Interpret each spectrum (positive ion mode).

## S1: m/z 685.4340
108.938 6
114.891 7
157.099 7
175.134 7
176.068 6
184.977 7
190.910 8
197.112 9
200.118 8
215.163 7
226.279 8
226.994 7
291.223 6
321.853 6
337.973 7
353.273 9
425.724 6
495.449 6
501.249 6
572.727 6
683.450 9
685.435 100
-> Best ion formula, uncertain: C42H63NaO4P+. This ion alone may not settle the call. Retention 568 s.

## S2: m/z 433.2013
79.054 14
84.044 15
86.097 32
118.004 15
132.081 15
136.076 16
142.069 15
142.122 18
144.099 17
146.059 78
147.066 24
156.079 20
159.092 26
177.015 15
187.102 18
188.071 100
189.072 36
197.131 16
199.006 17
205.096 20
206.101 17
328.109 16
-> By mass alone: 136.076 C8H10NO+, 132.081 C9H10N+, 86.097 C5H12N+. Possible markers: 136.076 (tyrosine immonium), 86.097 (leucine or isoleucine immonium). Ranked ion formulas (unconfirmed): C19H33N2O7S+ (96% of fragment height). Retention 135 s.

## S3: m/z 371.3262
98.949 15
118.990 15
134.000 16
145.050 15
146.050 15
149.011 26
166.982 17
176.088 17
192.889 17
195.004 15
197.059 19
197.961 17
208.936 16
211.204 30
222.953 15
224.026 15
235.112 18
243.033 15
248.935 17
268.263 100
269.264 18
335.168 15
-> Ion formula C21H43N2O3+; adduct and structure open. This scan alone may not settle the call. Some main peaks are unassigned, so the spectrum may be mixed. Retention 363 s.

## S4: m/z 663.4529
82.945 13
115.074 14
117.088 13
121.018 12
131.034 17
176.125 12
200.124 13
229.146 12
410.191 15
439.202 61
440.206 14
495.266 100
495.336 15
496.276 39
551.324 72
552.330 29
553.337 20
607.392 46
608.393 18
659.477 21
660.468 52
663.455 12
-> Tentatively Tris(2,4-di-tert-butylphenyl)phosphate, CC(C)(C)c1ccc(OP(=O)(Oc2ccc(C(C)(C)C)cc2C(C)(C)C)Oc2ccc(C(C)(C)C)cc2C(C)(C)C)c(C(C)(C)C)c1 or a related isomer (C42H63O4P, [M+H]+). Retention 572 s.

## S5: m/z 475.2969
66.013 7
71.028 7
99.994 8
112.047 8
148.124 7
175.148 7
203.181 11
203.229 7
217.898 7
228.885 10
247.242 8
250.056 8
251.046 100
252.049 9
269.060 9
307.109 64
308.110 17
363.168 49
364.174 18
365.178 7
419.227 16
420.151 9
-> Best ion formula, uncertain: C28H44O4P+. Likely class: Organic phosphoric acids and derivatives. Estimated probability 0.88. Retention 501 s.
Fragment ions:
- 175.148: C13H19+
- 247.242: C18H31+
- 307.109: C16H20O4P+
- 363.168: C20H28O4P+
Chance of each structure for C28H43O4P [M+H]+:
- bis(4-tert-butylphenyl) 2-ethylhexyl phosphate, CCCCC(CC)COP(=O)(Oc1ccc(C(C)(C)C)cc1)Oc1ccc(C(C)(C)C)cc1: 0.19
- CC(C)(C)CC(C)(C)c1ccc(OP(=O)(O)Oc2ccc(C(C)(C)CC(C)(C)C)cc2)cc1: 0.18
- bis(2,4-ditert-butylphenyl) hydrogen phosphate, CC(C)(C)c1ccc(OP(=O)(O)Oc2ccc(C(C)(C)C)cc2C(C)(C)C)c(C(C)(C)C)c1: 0.08
- something else: 0.55

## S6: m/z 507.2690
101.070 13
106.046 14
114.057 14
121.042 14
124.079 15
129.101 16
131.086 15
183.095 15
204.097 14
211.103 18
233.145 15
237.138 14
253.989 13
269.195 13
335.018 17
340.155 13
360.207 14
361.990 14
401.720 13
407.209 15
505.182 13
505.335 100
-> By mass alone: 131.086 C10H11+, 101.070 C4H9N2O+. Retention 298 s.

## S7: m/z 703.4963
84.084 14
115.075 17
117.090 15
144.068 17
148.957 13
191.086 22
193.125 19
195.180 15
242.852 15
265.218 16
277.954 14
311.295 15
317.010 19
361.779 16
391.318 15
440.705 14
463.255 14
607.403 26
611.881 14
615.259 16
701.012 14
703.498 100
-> Best ion formula, uncertain: C36H72NaO11+. This ion alone may not settle the call. Retention 570 s.

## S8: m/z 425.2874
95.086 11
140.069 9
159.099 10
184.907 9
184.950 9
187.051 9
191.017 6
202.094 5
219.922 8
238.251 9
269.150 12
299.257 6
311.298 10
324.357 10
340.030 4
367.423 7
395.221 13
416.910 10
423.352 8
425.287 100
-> Best ion formula, uncertain: C22H42NaO6+. Retention 516 s.

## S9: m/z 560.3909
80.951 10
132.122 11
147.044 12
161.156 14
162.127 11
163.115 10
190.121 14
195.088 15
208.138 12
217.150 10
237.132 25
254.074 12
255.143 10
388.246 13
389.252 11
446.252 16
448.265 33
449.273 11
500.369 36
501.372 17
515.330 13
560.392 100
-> C31H55NNaO6+; most likely C31H55NO6 as [M+Na]+. No structure assigned. This scan alone may not settle the call. Estimated probability 0.78. Retention 585 s.
Fragment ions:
- 147.044: C9H7O2+
- 162.127: C11H16N+
- 190.121: C12H16NO+
- 237.132: C10H21O6+
- 388.246: C21H35NNaO4+
- 446.252: C23H37NNaO6+
- 448.265: C23H39NNaO6+
- 500.369: C29H51NNaO4+
- 515.330: C29H48NaO6+
- 560.392: C31H55NNaO6+ precursor

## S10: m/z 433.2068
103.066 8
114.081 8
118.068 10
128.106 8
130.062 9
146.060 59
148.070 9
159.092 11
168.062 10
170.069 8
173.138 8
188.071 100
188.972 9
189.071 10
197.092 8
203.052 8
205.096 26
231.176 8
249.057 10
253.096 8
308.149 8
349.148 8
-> C21H29N4O6+; most likely C21H28N4O6 as [M+H]+. No structure assigned. This scan alone may not settle the call. Estimated probability 0.74. Retention 140 s.
Fragment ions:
- 128.106: C7H14NO+
- 146.060: C9H8NO+
- 148.070: C4H10N3O3+
- 159.092: C10H11N2+
- 173.138: C7H17N4O+
- 188.071: C11H10NO2+
- 197.092: C9H13N2O3+
- 205.096: C11H13N2O2+
- 253.096: C15H13N2O2+
- 308.149: C16H22NO5+
- 349.148: C16H21N4O5+
Chance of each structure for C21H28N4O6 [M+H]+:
- CC(C)C(NC(=O)C(N)CCC(=O)NC(Cc1c[nH]c2ccccc12)C(=O)O)C(=O)O (in silico): 0.04
- CC(C)C(NC(=O)C(N)CCC(=O)O)C(=O)NC(Cc1c[nH]c2ccccc12)C(=O)O: 0.03
- CC(C)(C)OC(=O)NC(CCC(=O)NC(Cc1c[nH]c2ccccc12)C(=O)O)C(N)=O: 0.03
- something else: 0.90

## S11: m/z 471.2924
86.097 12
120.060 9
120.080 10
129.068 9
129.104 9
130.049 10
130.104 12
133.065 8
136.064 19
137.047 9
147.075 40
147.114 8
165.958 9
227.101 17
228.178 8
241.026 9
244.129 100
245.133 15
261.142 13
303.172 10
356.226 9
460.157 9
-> C21H39N6O6+; most likely C21H38N6O6 as [M+H]+. No structure assigned. This scan alone may not settle the call. Estimated probability 0.83. Retention 37 s.
Fragment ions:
- 86.097: C5H12N+
- 120.080: C8H10N+
- 129.068: C10H9+
- 130.049: C5H8NO3+
- 133.065: C9H9O+
- 244.129: C10H18N3O4+
- 356.226: C16H30N5O4+
Chance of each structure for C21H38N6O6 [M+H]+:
- CC(C)C(NC(=O)C(N)CCCCN)C(=O)N1CCCC1C(=O)NC(CCC(N)=O)C(=O)O (in silico): 0.14
- something else: 0.86

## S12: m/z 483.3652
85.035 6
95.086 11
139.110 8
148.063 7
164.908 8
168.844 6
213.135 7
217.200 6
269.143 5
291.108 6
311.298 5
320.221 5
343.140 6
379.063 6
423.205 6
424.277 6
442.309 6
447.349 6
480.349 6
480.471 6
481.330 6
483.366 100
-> Best ion formula, uncertain: C26H52NaO6+. This ion alone may not settle the call. Retention 579 s.

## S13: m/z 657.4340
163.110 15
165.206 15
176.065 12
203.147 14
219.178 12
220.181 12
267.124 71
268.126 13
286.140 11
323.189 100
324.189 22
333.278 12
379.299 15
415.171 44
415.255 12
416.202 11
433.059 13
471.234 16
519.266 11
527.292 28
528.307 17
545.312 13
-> Best ion formula, uncertain: C39H61O8+. This scan alone may not settle the call. Retention 513 s.

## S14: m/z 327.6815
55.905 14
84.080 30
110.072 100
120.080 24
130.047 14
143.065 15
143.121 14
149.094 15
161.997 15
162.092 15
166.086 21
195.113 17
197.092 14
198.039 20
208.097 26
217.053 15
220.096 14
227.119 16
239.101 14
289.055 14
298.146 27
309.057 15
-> By mass alone: 120.080 C8H10N+, 84.080 C5H10N+. Possible markers: 120.080 (phenylalanine immonium), 84.080 (lysine or pipecolate immonium). Retention 92 s.

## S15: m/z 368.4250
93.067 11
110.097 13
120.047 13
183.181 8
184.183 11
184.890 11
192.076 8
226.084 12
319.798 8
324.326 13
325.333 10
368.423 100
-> Best ion formula, uncertain: C25H54N+. Retention 594 s.

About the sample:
MS platform: maXis
Sample: run type: blank
Data set: CF Strains Todd Hewitt Agar
